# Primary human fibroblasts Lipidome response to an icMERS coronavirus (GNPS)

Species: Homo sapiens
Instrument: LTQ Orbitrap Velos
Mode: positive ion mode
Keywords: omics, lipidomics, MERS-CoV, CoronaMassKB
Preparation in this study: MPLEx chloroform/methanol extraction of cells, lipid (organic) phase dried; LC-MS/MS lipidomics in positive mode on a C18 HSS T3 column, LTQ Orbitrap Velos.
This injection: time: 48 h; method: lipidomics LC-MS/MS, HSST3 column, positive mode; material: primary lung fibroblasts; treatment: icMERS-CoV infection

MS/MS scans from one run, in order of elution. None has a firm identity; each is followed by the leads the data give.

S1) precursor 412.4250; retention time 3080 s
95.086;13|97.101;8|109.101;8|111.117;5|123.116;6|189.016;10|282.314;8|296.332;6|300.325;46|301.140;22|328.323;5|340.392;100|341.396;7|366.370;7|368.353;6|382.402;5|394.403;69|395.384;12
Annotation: Low-mass fragments fit 123.116 C9H15+, 111.117 C8H15+, 109.101 C8H13+, 97.101 C7H13+, 95.086 C7H11+.

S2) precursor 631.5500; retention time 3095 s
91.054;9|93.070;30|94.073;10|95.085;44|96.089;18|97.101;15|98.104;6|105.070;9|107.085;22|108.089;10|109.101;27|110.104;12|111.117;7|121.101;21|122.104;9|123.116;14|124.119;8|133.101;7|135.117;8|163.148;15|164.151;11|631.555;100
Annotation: Low-mass fragments fit 163.148 C12H19+, 135.117 C10H15+, 133.101 C10H13+, 123.116 C9H15+, 121.101 C9H13+, 111.117 C8H15+, 109.101 C8H13+, 107.085 C8H11+, 105.070 C8H9+, 97.101 C7H13+, 95.085 C7H11+, 93.070 C7H9+, 91.054 C7H7+.

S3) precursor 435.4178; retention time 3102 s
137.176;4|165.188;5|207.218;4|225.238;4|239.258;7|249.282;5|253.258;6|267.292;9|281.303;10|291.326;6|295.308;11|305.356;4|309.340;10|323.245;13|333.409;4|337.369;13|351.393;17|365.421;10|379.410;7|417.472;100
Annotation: Ion formula C29H55O2+; adduct and structure open. A better scan would help confirm this. Much of the strong signal is not assigned to this ion.

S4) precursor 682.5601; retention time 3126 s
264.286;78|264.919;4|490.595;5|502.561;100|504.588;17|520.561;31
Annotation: Reads as inorganic or metal-containing ion.

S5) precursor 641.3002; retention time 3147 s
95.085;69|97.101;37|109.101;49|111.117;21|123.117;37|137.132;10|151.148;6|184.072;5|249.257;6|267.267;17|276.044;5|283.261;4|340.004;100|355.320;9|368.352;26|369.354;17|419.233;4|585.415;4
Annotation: Low-mass fragments fit 151.148 C11H19+, 137.132 C10H17+, 123.117 C9H15+, 111.117 C8H15+, 109.101 C8H13+, 97.101 C7H13+, 95.085 C7H11+.

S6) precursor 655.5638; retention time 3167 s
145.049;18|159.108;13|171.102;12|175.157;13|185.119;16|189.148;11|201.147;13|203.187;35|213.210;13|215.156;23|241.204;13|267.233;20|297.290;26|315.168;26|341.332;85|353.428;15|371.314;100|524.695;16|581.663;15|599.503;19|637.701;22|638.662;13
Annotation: Ion formula C43H75O4+; adduct and structure open. A better scan would help confirm this. Much of the strong signal is not assigned to this ion.

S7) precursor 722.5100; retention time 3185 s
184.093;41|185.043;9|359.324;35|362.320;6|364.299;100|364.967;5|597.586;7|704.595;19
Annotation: Ion formula C41H73NO7P+; adduct and structure open. Class: Glycerophospholipids. A better scan would help confirm this.

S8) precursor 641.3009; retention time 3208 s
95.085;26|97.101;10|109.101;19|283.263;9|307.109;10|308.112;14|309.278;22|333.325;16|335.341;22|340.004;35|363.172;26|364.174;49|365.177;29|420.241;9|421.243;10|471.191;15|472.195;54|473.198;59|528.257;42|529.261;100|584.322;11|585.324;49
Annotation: Low-mass fragments fit 109.101 C8H13+, 97.101 C7H13+, 95.085 C7H11+.
